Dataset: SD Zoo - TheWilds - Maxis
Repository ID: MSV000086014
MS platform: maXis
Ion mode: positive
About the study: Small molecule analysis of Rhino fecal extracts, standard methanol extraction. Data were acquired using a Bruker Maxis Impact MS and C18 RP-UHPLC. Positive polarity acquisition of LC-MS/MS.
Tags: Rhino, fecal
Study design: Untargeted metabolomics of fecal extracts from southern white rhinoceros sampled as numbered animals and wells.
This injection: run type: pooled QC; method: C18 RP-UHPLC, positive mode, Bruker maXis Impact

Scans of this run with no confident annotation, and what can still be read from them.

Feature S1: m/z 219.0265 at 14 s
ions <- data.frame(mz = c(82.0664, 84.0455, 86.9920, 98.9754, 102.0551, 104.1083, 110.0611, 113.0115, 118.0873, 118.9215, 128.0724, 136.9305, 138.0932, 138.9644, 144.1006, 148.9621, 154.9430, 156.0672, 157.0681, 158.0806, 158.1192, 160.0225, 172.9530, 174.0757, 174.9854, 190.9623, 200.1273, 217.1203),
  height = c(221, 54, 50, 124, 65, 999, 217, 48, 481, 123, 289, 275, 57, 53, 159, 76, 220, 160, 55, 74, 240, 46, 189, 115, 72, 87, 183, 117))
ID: Reads as inorganic or metal-containing ion. This scan alone may not settle the call. (p = 0.78)

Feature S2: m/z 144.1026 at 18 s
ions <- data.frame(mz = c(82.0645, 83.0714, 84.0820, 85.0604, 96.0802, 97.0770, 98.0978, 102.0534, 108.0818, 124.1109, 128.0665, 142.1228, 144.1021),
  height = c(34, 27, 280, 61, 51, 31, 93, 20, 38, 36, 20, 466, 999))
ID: Ion formula C7H14NO2+; adduct and structure open.

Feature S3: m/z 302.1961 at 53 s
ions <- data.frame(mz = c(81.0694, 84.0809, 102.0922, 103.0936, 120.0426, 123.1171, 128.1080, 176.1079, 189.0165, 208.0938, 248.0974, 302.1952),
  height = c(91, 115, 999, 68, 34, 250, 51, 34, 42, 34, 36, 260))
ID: [M+H]+ of C15H27NO5; best candidate, uncertain: CC1(C)CC(OC(=O)CCC(=O)O)CC(C)(C)N1CCO. (p = 0.65).
Possible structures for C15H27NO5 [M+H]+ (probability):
  CC1(C)CC(OC(=O)CCC(=O)O)CC(C)(C)N1CCO: 0.65
  CC1(C)CC(O)CC(C)(C)N1CCOC(=O)CCC(=O)O: 0.05
  CCON1C(C)(C)CC(OC(=O)CCC(=O)O)CC1(C)C: 0.04
  CC(O)N1C(C)(C)CC(OC(=O)CCC(=O)O)CC1(C)C: 0.03
  something else: 0.23
Peaks:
  81.0694: C6H9+
  84.0809: C5H10N+
  102.0922: C5H12NO+
  123.1171: C9H15+
  128.1080: C7H14NO+
  302.1952: C15H28NO5+ precursor

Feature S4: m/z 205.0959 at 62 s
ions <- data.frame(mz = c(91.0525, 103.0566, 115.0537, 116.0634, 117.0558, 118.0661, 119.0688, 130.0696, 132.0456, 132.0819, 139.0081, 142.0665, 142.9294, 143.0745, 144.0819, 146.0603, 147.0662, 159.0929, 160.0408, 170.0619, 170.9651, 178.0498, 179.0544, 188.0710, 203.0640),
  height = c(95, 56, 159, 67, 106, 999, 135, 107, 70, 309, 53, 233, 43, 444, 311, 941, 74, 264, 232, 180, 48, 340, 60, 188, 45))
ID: Likely Tryptophan, NC(Cc1c[nH]c2ccccc12)C(=O)O (C11H12N2O2, [M+H]+). (p = 0.70).
Possible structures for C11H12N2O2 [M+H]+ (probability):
  Tryptophan, NC(Cc1c[nH]c2ccccc12)C(=O)O: 0.70
  something else: 0.30
Peaks:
  118.0661: C8H8N+ (loss of C3H5NO2)
  132.0456: C8H6NO+ (loss of C3H7NO)
  132.0819: C9H10N+ (loss of C2H3NO2)
  142.0665: C10H8N+ (loss of CH5NO2)
  143.0745: C10H9N+•
  144.0819: C10H10N+ (loss of CH3NO2)
  146.0603: C9H8NO+ (loss of C2H5NO)
  159.0929: C10H11N2+ tryptophan immonium
  160.0408: C9H6NO2+ (loss of C2H7N)
  170.0619: C11H8NO+ (loss of H2O + NH3)
  188.0710: C11H10NO2+ (loss of NH3)

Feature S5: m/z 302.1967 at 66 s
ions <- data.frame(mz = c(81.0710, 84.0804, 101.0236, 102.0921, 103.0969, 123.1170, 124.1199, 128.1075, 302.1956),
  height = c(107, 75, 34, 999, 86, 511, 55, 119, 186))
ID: [M+H]+ of C15H27NO5; best candidate, uncertain: CC1(C)CC(OC(=O)CCC(=O)O)CC(C)(C)N1CCO. (p = 0.66).
Possible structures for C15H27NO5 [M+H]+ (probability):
  CC1(C)CC(OC(=O)CCC(=O)O)CC(C)(C)N1CCO: 0.66
  CC1(C)CC(O)CC(C)(C)N1CCOC(=O)CCC(=O)O: 0.05
  CCON1C(C)(C)CC(OC(=O)CCC(=O)O)CC1(C)C: 0.04
  CC(O)N1C(C)(C)CC(OC(=O)CCC(=O)O)CC1(C)C: 0.03
  something else: 0.22
Peaks:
  81.0710: C6H9+
  84.0804: C5H10N+
  102.0921: C5H12NO+
  123.1170: C9H15+
  128.1075: C7H14NO+
  302.1956: C15H28NO5+ precursor

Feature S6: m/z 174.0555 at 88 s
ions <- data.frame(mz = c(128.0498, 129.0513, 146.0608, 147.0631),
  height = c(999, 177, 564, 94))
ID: [M+H]+ of C10H7NO2; best candidate, uncertain: 2-quinolinecarboxylic acid, O=C(O)c1ccc2ccccc2n1. This scan alone may not settle the call. (p = 0.59).
Possible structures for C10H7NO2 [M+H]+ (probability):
  2-quinolinecarboxylic acid, O=C(O)c1ccc2ccccc2n1: 0.59
  something else: 0.41
Peaks:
  128.0498: C9H6N+ (loss of CH2O2)
  146.0608: C9H8NO+ (loss of CO)

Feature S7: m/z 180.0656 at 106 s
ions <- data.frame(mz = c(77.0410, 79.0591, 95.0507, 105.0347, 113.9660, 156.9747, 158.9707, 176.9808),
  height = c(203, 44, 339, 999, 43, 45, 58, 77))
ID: Tentative composition C9H10NO3+. This spectrum alone may not be enough to confirm it. (p = 0.68).
Peaks:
  105.0347: C7H5O+ (loss of C2H5NO2)

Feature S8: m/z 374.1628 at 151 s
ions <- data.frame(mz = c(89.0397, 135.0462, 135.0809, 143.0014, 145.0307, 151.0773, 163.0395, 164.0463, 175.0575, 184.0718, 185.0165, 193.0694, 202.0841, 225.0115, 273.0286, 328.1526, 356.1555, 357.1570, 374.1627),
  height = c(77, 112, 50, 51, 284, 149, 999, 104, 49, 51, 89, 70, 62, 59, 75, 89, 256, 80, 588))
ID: Tentative composition C17H28NO6S+. This scan alone may not settle the call. (p = 0.77).
Peaks:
  89.0397: C7H5+
  135.0809: C9H11O+
  143.0014: C2H7O5S+
  163.0395: C9H7O3+
  175.0575: C11H11S+
  193.0694: C11H13OS+
  356.1555: C17H26NO5S+ (loss of H2O)
  374.1627: C17H28NO6S+ precursor

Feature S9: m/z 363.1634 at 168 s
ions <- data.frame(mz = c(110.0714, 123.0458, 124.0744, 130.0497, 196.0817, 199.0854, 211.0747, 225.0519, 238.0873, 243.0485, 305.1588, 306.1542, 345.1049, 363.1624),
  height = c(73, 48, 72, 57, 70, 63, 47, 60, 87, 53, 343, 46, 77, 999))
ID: By mass alone: 130.0497 C5H8NO3+, 110.0714 C5H8N3+. No formula scored well. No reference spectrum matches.

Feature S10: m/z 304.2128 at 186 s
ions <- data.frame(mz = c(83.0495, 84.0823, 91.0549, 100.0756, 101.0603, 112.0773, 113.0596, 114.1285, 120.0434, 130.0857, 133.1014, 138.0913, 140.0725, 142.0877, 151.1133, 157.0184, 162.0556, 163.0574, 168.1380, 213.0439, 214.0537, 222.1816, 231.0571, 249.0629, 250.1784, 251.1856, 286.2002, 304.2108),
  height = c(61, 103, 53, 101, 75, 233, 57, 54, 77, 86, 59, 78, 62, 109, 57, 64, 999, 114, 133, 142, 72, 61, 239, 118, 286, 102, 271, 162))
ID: By mass alone: 142.0877 C7H12NO2+, 114.1285 C7H16N+, 91.0549 C7H7+. No formula scored well. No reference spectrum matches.

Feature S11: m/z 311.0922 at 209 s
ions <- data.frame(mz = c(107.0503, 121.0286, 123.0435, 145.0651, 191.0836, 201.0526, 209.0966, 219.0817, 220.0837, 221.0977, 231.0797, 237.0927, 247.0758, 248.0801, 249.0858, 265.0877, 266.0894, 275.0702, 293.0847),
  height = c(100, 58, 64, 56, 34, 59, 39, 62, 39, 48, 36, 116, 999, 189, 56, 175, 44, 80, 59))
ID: Ion C18H15O5+, likely [M+H]+ of C18H14O5; structure open. (p = 0.86).
Peaks:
  107.0503: C7H7O+
  121.0286: C7H5O2+
  145.0651: C10H9O+
  219.0817: C16H11O+ (loss of C2H4O4)
  221.0977: C16H13O+ (loss of C2H2O4)
  237.0927: C16H13O2+ (loss of C2H2O3)
  247.0758: C17H11O2+ (loss of CH2O2 + H2O)
  265.0877: C17H13O3+ (loss of CH2O2)
  275.0702: C18H11O3+ (loss of 2 H2O)

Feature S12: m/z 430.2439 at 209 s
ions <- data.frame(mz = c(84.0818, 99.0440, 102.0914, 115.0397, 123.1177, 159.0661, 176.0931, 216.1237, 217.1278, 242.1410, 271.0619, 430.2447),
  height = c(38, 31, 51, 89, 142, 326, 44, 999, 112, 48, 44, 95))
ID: Likely COC(=O)CCC(=O)OCCN1C(C)(C)CC(OC(=O)CCC(=O)OC)CC1(C)C (C21H35NO8, [M+H]+). (p = 0.78).
Possible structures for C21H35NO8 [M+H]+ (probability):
  COC(=O)CCC(=O)OCCN1C(C)(C)CC(OC(=O)CCC(=O)OC)CC1(C)C: 0.78
  something else: 0.22
Peaks:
  102.0914: C5H12NO+
  115.0397: C5H7O3+
  123.1177: C9H15+
  159.0661: C7H11O4+
  176.0931: C7H14NO4+
  216.1237: C10H18NO4+
  242.1410: C12H20NO4+

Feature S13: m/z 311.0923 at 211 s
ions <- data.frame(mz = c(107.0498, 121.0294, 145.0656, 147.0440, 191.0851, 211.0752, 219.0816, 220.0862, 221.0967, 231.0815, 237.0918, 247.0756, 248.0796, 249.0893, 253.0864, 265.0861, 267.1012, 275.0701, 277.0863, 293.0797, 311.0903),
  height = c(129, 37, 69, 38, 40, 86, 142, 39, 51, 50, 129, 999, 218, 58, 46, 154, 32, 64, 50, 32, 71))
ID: Ion C18H15O5+, likely [M+H]+ of C18H14O5; structure open. (p = 0.88).
Peaks:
  107.0498: C7H7O+
  145.0656: C10H9O+
  211.0752: C14H11O2+
  219.0816: C16H11O+ (loss of C2H4O4)
  221.0967: C16H13O+ (loss of C2H2O4)
  231.0815: C17H11O+ (loss of CH4O4)
  237.0918: C16H13O2+ (loss of C2H2O3)
  247.0756: C17H11O2+ (loss of CH2O2 + H2O)
  253.0864: C16H13O3+ (loss of C2H2O2)
  265.0861: C17H13O3+ (loss of CH2O2)
  275.0701: C18H11O3+ (loss of 2 H2O)
  311.0903: C18H15O5+ precursor

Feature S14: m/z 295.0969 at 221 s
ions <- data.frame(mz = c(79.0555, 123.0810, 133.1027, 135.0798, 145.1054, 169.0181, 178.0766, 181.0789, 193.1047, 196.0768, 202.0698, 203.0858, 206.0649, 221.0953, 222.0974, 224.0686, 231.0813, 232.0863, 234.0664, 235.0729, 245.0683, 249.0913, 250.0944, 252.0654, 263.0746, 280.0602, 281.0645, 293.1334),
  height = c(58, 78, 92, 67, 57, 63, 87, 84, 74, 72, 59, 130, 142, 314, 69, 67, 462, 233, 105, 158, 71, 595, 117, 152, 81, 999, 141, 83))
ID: Ion formula C18H15O4+; adduct and structure open. This scan alone may not settle the call.

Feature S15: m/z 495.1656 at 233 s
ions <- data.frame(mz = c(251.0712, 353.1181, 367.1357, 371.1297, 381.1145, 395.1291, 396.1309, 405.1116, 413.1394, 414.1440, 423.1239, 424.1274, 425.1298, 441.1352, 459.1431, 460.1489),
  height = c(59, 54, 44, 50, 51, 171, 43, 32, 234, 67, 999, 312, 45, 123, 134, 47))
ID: Tentative composition C27H27O9+. (p = 0.52).
Peaks:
  251.0712: C16H11O3+
  353.1181: C24H17O3+
  367.1357: C25H19O3+
  371.1297: C24H19O4+
  381.1145: C25H17O4+
  395.1291: C26H19O4+
  413.1394: C26H21O5+ (loss of CH6O4)
  423.1239: C27H19O5+ (loss of H8O4)
  441.1352: C27H21O6+ (loss of 3 H2O)
  459.1431: C27H23O7+ (loss of 2 H2O)

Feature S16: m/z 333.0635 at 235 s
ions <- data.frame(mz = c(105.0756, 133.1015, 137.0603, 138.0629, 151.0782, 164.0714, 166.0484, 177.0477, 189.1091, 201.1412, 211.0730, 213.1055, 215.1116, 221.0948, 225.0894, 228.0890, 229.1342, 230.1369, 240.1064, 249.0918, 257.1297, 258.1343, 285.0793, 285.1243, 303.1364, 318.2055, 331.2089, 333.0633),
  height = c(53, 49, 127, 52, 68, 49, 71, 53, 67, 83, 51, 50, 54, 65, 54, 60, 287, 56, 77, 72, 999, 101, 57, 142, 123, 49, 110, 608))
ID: Ion formula C12H14N4NaO4S+; adduct and structure open. This ion alone may not settle the call. Much of the strong signal is not assigned to this ion.

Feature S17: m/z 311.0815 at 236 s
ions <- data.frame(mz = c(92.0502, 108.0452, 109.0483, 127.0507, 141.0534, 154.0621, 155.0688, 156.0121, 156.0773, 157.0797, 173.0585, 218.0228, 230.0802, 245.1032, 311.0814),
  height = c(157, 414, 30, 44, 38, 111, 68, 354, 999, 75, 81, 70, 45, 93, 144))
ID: Likely Sulfadimethoxine, COc1cc(NS(=O)(=O)c2ccc(N)cc2)nc(OC)n1 (C12H14N4O4S, [M+H]+). (p = 0.79).
Possible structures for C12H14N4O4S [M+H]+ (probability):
  Sulfadimethoxine, COc1cc(NS(=O)(=O)c2ccc(N)cc2)nc(OC)n1: 0.79
  sulphamoprine, COc1cc(OC)nc(NS(=O)(=O)c2ccc(N)cc2)n1: 0.09
  Sulfadoxine, COc1ncnc(NS(=O)(=O)c2ccc(N)cc2)c1OC: 0.05
  something else: 0.07
Peaks:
  92.0502: C6H6N+
  108.0452: C6H6NO+
  127.0507: C5H7N2O2+
  154.0621: C6H8N3O2+
  156.0121: C6H6NO2S+
  156.0773: C6H10N3O2+
  218.0228: C6H8N3O4S+ (loss of C6H7N)
  245.1032: C12H13N4O2+ (loss of H2O2S)
  311.0814: C12H15N4O4S+ precursor

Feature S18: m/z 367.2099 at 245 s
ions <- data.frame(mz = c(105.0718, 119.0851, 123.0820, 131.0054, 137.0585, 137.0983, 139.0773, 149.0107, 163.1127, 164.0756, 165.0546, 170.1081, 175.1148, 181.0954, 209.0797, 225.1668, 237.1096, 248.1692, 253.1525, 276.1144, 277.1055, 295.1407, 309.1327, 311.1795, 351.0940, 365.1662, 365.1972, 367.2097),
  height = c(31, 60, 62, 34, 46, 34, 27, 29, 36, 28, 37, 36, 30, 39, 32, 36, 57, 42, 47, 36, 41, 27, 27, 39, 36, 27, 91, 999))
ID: Tentative composition C18H32NaO6+.

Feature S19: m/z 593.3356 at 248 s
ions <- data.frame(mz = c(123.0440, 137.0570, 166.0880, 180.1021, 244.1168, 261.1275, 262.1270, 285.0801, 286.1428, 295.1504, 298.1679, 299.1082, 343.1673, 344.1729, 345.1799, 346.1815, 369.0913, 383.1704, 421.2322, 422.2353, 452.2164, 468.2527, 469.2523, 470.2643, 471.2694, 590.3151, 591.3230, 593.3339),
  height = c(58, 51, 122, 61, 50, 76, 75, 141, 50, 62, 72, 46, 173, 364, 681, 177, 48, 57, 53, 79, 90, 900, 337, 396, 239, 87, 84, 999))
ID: [M+H]+ of C33H44N4O6; best candidate, uncertain: Urobilinogen, CCC1=C(C)C(Cc2[nH]c(Cc3[nH]c(CC4NC(=O)C(C)=C4CC)c(C)c3CCC(=O)O)c(CCC(=O)O)c2C)NC1=O. Class: Tetrapyrroles and derivatives. (p = 0.56).
Possible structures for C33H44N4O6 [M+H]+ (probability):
  Urobilinogen, CCC1=C(C)C(Cc2[nH]c(Cc3[nH]c(CC4NC(=O)C(C)=C4CC)c(C)c3CCC(=O)O)c(CCC(=O)O)c2C)NC1=O: 0.56
  CCC=C(C)C(Cc1[nH]c(C=C2N=C(CC3NC(=O)C(C)=C3CC)C(C)=C2CCC(=O)O)c(CCC(=O)O)c1C)NC=O: 0.04
  CCC1=C(C)C(Cc2[nH]c(Cc3[nH]c(CC4NC(=O)C(CC)=C4C)c(C)c3CCC(=O)O)c(CCC(=O)O)c2C)NC1=O: 0.04
  something else: 0.36
Peaks:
  137.0570: C3H9N2O4+
  166.0880: C9H12NO2+
  180.1021: C10H14NO2+
  295.1504: C23H19+
  298.1679: C15H24NO5+
  299.1082: C21H15O2+
  343.1673: C19H23N2O4+
  345.1799: C14H25N4O6+
  422.2353: C26H32NO4+
  469.2523: C30H33N2O3+
  470.2643: C26H36N3O5+
  471.2694: C30H35N2O3+
  593.3339: C33H45N4O6+ precursor
